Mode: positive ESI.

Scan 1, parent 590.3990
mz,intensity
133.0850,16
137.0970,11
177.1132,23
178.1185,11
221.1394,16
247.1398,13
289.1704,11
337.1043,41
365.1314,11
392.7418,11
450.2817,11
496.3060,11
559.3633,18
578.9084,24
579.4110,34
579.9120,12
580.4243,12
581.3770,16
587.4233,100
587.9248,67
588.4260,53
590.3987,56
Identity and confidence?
Ion formula probably C34H56NO7+. This spectrum alone may not be enough to confirm it. Some main peaks are unassigned, so the spectrum may be mixed. tR 7.1 min.

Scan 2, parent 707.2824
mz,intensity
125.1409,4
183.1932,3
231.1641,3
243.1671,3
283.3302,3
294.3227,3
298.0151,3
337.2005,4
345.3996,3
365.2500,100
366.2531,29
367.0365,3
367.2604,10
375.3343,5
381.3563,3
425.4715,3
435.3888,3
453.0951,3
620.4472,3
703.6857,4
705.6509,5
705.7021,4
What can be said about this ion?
Composition C40H44NaO10+; not identified further. Another ion of the same compound would help confirm this. tR 7.7 min.

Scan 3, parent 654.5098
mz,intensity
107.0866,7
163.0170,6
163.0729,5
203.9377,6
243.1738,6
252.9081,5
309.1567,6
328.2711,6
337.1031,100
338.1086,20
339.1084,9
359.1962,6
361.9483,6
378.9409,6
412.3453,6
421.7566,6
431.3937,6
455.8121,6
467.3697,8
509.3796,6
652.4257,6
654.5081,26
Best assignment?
Ion formula probably C34H72NO10+. A better scan would help confirm this. tR 8.4 min.

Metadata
Source: Homo sapiens
Instrument: maXis
Study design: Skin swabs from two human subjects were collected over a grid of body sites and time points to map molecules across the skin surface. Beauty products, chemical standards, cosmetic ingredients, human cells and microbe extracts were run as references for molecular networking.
This injection: material: skin swab
Study: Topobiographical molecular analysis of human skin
